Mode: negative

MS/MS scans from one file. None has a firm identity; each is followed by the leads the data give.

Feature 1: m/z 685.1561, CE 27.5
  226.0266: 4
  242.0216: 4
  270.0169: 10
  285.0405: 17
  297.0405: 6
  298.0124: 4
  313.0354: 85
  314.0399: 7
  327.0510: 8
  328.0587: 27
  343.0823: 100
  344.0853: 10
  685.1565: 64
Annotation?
Ion C36H29O14-, likely [M-H]- of C36H30O14; structure open. (p = 0.83).
Fragment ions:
  685.1565: C36H29O14- precursor
  343.0823: C18H15O7-
  328.0587: C17H12O7-•
  327.0510: C17H11O7-
  313.0354: C16H9O7-
  297.0405: C16H9O6-
  285.0405: C15H9O6-

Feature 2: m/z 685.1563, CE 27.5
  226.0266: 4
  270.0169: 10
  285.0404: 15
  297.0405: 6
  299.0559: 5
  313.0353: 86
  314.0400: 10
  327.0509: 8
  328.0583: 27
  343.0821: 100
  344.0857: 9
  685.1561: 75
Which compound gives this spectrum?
Ion C36H29O14-, likely [M-H]- of C36H30O14; structure open. (p = 0.83).
Fragment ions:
  685.1561: C36H29O14- precursor
  343.0821: C18H15O7-
  328.0583: C17H12O7-•
  327.0509: C17H11O7-
  313.0353: C16H9O7-
  299.0559: C16H11O6-
  297.0405: C16H9O6-
  285.0404: C15H9O6-

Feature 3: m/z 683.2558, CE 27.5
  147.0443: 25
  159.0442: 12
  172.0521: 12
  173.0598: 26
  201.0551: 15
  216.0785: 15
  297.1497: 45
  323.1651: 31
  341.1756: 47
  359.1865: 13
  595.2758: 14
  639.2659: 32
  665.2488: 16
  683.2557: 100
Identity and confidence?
Ion C32H43O16-, likely [M-H]- of C32H44O16; structure open. (p = 0.82).
Fragment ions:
  683.2557: C32H43O16- precursor
  639.2659: C31H43O14- loss of CO2
  595.2758: C30H43O12- loss of C2O4
  359.1865: C21H27O5-
  341.1756: C21H25O4-
  323.1651: C21H23O3-
  297.1497: C19H21O3-
  216.0785: C13H12O3-•
  201.0551: C12H9O3-
  173.0598: C11H9O2-
  172.0521: C11H8O2-•
  159.0442: C10H7O2-
  147.0443: C9H7O2-

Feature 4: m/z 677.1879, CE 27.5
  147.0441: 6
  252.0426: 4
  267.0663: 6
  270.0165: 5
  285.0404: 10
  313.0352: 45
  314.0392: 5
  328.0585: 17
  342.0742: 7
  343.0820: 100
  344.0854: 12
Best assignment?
Tentative composition C35H33O14-. (p = 0.77).
Fragment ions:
  343.0820: C18H15O7-
  328.0585: C17H12O7-•
  313.0352: C16H9O7-
  285.0404: C15H9O6-
  267.0663: C16H11O4-
  147.0441: C9H7O2-

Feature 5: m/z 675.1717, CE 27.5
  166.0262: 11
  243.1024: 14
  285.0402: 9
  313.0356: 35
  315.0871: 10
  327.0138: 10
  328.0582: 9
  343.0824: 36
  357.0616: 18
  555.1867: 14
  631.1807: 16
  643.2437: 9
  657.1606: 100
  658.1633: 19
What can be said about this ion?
Tentative composition C35H31O14-. (p = 0.89).
Fragment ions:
  657.1606: C35H29O13- loss of H2O
  631.1807: C34H31O12- loss of CO2
  357.0616: C18H13O8-
  343.0824: C18H15O7-
  315.0871: C17H15O6-
  313.0356: C16H9O7-
  285.0402: C15H9O6-
  243.1024: C15H15O3-
  166.0262: C8H6O4-•

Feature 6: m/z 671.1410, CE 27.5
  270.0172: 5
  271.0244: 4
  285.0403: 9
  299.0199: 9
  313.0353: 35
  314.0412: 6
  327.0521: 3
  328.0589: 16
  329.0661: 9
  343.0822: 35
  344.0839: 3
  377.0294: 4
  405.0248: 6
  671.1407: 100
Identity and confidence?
Ion C35H27O14-, likely [M-H]- of C35H28O14; structure open. (p = 0.76).
Fragment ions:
  671.1407: C35H27O14- precursor
  343.0822: C18H15O7-
  329.0661: C17H13O7-
  328.0589: C17H12O7-•
  327.0521: C17H11O7-
  313.0353: C16H9O7-
  285.0403: C15H9O6-

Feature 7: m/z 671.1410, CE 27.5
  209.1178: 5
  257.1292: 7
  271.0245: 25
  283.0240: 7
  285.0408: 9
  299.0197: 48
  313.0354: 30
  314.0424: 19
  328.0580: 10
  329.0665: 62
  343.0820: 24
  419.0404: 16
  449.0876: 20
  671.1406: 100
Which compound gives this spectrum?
Ion C35H27O14-, likely [M-H]- of C35H28O14; structure open. (p = 0.76).
Fragment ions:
  671.1406: C35H27O14- precursor
  449.0876: C24H17O9-
  343.0820: C18H15O7-
  329.0665: C17H13O7-
  328.0580: C17H12O7-•
  314.0424: C16H10O7-•
  313.0354: C16H9O7-
  285.0408: C15H9O6-

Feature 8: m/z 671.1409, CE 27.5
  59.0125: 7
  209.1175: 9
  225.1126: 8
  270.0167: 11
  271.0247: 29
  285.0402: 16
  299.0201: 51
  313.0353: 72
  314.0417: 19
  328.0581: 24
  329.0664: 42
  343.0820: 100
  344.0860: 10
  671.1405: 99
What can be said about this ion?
Ion C35H27O14-, likely [M-H]- of C35H28O14; structure open. (p = 0.78).
Fragment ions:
  671.1405: C35H27O14- precursor
  343.0820: C18H15O7-
  329.0664: C17H13O7-
  328.0581: C17H12O7-•
  313.0353: C16H9O7-
  285.0402: C15H9O6-

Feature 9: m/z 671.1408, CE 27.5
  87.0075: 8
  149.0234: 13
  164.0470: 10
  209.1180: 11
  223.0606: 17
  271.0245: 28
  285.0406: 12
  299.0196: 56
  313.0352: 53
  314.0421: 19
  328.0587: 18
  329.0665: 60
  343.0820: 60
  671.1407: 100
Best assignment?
Ion C35H27O14-, likely [M-H]- of C35H28O14; structure open. (p = 0.77).
Fragment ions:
  671.1407: C35H27O14- precursor
  343.0820: C18H15O7-
  329.0665: C17H13O7-
  328.0587: C17H12O7-•
  314.0421: C16H10O7-•
  313.0352: C16H9O7-
  285.0406: C15H9O6-
  223.0606: C11H11O5-
  164.0470: C9H8O3-•
  149.0234: C8H5O3-

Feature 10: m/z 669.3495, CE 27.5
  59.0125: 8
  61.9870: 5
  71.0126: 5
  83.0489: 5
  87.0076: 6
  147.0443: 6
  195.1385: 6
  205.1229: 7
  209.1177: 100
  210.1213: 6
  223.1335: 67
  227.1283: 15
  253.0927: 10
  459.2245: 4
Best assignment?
Tentative composition C34H53O13-. (p = 0.56).
Fragment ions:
  459.2245: C22H35O10-
  253.0927: C9H17O8-
  227.1283: C12H19O4-
  223.1335: C13H19O3-
  209.1177: C12H17O3-
  205.1229: C13H17O2-
  195.1385: C12H19O2-
  147.0443: C9H7O2-

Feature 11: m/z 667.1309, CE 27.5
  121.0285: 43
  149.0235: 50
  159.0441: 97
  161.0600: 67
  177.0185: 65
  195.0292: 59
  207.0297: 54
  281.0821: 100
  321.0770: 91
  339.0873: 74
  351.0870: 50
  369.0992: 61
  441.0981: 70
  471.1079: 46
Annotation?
Tentative composition C32H27O16-. (p = 0.78).
Fragment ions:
  471.1079: C27H19O8- loss of C5H8O8
  441.0981: C26H17O7-
  369.0992: C20H17O7-
  351.0870: C20H15O6-
  339.0873: C19H15O6-
  321.0770: C19H13O5-
  281.0821: C17H13O4-
  207.0297: C10H7O5-
  195.0292: C9H7O5-
  177.0185: C9H5O4-
  161.0600: C10H9O2-
  159.0441: C10H7O2-
  149.0235: C8H5O3-
  121.0285: C7H5O2-

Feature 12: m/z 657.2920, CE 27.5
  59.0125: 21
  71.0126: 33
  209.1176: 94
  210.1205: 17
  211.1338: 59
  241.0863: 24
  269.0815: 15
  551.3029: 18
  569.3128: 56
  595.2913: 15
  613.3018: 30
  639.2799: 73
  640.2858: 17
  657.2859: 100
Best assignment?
Ranked ion formulas (unconfirmed): C36H41N4O8-, score 0.37. Precursor loses CO2 to 613.3018.

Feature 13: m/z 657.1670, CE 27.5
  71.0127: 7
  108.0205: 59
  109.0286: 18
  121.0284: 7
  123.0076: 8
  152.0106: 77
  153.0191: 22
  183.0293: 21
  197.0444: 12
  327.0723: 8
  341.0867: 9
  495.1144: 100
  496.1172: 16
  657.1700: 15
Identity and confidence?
Precursor loses C6H10O5 to 495.1144. Low-mass fragments fit 108.0205 C4H2N3O-.

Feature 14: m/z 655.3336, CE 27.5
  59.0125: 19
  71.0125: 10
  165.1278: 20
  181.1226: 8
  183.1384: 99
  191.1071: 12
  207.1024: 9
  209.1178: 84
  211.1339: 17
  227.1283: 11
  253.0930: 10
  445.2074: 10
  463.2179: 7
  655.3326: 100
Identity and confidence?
Ranked ion formulas (unconfirmed): C34H47N4O9-, score 0.26.

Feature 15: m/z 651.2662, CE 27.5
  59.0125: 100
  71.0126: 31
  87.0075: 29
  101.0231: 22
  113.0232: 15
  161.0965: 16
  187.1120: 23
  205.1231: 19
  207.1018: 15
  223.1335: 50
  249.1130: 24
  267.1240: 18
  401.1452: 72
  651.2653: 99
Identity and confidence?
Tentative composition C32H43O14-. (p = 0.63).
Fragment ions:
  651.2653: C32H43O14- precursor
  401.1452: C18H25O10-
  267.1240: C14H19O5-
  249.1130: C14H17O4-
  223.1335: C13H19O3-
  207.1018: C12H15O3-
  205.1231: C13H17O2-
  187.1120: C13H15O-
  161.0965: C11H13O-

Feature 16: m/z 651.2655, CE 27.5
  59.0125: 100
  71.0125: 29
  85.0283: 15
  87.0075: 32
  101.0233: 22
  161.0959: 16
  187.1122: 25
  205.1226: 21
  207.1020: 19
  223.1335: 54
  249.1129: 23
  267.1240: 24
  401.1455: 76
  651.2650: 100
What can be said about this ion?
Tentative composition C32H43O14-. (p = 0.63).
Fragment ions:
  651.2650: C32H43O14- precursor
  401.1455: C18H25O10-
  267.1240: C14H19O5-
  249.1129: C14H17O4-
  223.1335: C13H19O3-
  207.1020: C12H15O3-
  205.1226: C13H17O2-
  187.1122: C13H15O-

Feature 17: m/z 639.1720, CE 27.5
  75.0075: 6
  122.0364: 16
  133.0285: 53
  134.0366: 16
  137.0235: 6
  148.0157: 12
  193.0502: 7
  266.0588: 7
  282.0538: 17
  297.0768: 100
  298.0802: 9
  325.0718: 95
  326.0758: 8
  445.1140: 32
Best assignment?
Tentative composition C32H31O14-. (p = 0.88).
Fragment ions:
  445.1140: C22H21O10- loss of C10H10O4
  325.0718: C18H13O6-
  297.0768: C17H13O5-
  282.0538: C16H10O5-•
  193.0502: C10H9O4-
  137.0235: C7H5O3-
  134.0366: C8H6O2-•
  133.0285: C8H5O2-
  122.0364: C7H6O2-•

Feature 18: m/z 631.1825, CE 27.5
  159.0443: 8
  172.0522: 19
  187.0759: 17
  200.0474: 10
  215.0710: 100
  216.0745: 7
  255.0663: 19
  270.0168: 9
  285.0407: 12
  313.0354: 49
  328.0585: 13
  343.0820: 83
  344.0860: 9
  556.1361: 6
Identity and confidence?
Tentative composition C34H31O12-. (p = 0.68).
Fragment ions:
  343.0820: C18H15O7-
  328.0585: C17H12O7-•
  313.0354: C16H9O7-
  285.0407: C15H9O6-
  255.0663: C15H11O4-
  215.0710: C13H11O3-
  200.0474: C12H8O3-•
  187.0759: C12H11O2-
  172.0522: C11H8O2-•
  159.0443: C10H7O2-

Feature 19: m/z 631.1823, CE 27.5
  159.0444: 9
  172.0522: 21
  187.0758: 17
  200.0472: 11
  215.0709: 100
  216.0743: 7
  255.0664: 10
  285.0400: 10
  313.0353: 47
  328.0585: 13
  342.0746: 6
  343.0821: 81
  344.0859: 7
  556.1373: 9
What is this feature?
Tentative composition C34H31O12-. (p = 0.68).
Fragment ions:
  343.0821: C18H15O7-
  328.0585: C17H12O7-•
  313.0353: C16H9O7-
  285.0400: C15H9O6-
  255.0664: C15H11O4-
  215.0709: C13H11O3-
  200.0472: C12H8O3-•
  187.0758: C12H11O2-
  172.0522: C11H8O2-•
  159.0444: C10H7O2-

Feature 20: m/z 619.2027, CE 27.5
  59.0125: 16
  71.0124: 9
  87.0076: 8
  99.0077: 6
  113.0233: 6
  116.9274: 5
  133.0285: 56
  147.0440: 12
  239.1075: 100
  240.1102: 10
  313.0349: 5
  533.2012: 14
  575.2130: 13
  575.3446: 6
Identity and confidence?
Precursor loses CO2 to 575.2130, C3H2O3 to 533.2012.

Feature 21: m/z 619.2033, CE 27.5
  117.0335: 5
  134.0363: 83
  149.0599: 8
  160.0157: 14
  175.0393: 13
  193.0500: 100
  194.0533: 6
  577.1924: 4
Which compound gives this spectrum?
No confident match or formula.

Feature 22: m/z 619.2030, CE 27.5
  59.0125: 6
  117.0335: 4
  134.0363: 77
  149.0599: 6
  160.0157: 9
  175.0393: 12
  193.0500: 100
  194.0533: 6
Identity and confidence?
No confident match or formula.

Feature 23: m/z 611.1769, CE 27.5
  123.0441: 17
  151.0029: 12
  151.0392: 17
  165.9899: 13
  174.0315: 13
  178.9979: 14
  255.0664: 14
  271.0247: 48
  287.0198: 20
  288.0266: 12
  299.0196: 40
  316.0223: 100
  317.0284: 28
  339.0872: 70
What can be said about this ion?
Tentative composition C31H31O13-. (p = 0.59).
Fragment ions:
  339.0872: C19H15O6-
  316.0223: C15H8O8-•
  288.0266: C14H8O7-•
  255.0664: C15H11O4-
  174.0315: C10H6O3-•
  151.0392: C8H7O3-
  123.0441: C7H7O2-

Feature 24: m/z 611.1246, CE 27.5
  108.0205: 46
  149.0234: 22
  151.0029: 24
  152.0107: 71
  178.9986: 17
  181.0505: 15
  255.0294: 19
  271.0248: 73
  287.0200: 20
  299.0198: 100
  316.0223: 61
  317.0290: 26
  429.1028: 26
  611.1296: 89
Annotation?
Ranked ion formulas (unconfirmed): C20H28N4O16P-, score 0.13. Precursor loses C12H20O10 to 287.0200. Low-mass fragments fit 108.0205 C4H2N3O-.

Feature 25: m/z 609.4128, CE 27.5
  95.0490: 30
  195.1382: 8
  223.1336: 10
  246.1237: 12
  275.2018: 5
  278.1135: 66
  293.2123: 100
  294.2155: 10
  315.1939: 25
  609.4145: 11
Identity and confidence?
No annotation.

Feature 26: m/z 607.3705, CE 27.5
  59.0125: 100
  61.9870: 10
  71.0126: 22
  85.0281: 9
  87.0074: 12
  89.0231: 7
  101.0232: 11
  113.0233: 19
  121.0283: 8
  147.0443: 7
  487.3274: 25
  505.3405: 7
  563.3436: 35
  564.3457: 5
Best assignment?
Ranked ion formulas (unconfirmed): C31H51N4O8-, score 0.12.

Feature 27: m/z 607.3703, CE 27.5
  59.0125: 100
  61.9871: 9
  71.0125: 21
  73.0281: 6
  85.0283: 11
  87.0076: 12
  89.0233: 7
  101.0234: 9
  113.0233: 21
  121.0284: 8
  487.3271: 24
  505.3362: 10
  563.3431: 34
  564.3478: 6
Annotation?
Ranked ion formulas (unconfirmed): C31H51N4O8-, score 0.15.

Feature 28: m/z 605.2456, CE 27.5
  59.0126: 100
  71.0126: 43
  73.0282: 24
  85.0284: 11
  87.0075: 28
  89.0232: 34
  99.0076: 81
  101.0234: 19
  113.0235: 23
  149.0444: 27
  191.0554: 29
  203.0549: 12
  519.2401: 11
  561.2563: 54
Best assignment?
Ranked ion formulas (unconfirmed): C28H37N4O11-, score 0.09. Precursor loses CO2 to 561.2563.

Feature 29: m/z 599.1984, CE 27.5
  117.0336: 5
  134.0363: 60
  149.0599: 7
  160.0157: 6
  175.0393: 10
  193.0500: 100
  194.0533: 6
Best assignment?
Ion C27H35O15-, likely [M-H]- of C27H36O15; structure open. (p = 0.87).
Fragment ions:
  193.0500: C10H9O4-
  175.0393: C10H7O3-
  149.0599: C9H9O2-
  134.0363: C8H6O2-•
  117.0336: C8H5O-
